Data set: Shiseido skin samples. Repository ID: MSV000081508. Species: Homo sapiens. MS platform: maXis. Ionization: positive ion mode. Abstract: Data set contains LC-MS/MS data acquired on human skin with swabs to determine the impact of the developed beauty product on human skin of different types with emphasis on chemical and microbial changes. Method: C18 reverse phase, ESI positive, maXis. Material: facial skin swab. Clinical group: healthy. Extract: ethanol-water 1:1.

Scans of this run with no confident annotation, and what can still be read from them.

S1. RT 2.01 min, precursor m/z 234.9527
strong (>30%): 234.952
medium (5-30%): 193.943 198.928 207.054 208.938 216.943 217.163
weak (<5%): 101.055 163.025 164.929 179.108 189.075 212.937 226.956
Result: Reads as inorganic or metal-containing ion. This scan alone may not settle the call.

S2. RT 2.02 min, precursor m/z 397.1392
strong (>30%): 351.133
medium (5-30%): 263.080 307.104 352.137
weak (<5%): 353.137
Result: Mass differences fit CH2O2 to 351.133. Ranked ion formulas (unconfirmed): C13H25N4O8S+ 0.14.

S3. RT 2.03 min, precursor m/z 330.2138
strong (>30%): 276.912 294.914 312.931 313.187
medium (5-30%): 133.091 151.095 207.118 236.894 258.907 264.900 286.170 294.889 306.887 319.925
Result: Tentative composition C13H32NO8+. This ion alone may not settle the call. Some main peaks are unassigned, so the spectrum may be mixed.

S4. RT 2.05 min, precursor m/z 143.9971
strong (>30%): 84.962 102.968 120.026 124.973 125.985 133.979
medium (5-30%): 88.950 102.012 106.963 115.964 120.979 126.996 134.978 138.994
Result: Reads as inorganic or metal-containing ion.

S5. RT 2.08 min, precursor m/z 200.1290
strong (>30%): 154.124 [C9H16NO+ (loss of CH2O2)] 200.130 [C10H18NO3+ precursor]
medium (5-30%): 85.099 95.086 [C7H11+] 138.995 141.954 155.108 [C9H15O2+ (loss of CH3NO)] 164.974 174.975 176.983 181.898 182.980 184.958 196.913
Result: Likely formula C10H17NO3 ([M+H]+, ion C10H18NO3+). Class: Carboxylic acids and derivatives. This scan alone may not settle the call.
Structure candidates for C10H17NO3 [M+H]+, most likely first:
- 4-(acetamidomethyl)cyclohexane-1-carboxylic acid, CC(=O)NCC1CCC(C(=O)O)CC1 (25%)
- 1-acetamido-4-methylcyclohexane-1-carboxylic acid, CC(=O)NC1(C(=O)O)CCC(C)CC1 (6%)
- 2-acetamido-2-cyclohexylacetic acid, CC(=O)NC(C(=O)O)C1CCCCC1 (5%)
- other (64%)

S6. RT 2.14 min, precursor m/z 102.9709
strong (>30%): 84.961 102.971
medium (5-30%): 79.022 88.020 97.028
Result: Reads as inorganic or metal-containing ion. This scan alone may not settle the call.

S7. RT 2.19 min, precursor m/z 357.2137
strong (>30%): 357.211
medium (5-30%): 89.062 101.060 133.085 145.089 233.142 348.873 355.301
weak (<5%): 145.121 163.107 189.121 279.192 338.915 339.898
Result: Tentative composition C15H33O9+. This scan alone may not settle the call.

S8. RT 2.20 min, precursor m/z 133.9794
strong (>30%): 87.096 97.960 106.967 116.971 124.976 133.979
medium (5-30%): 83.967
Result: Reads as inorganic or metal-containing ion. This scan alone may not settle the call.
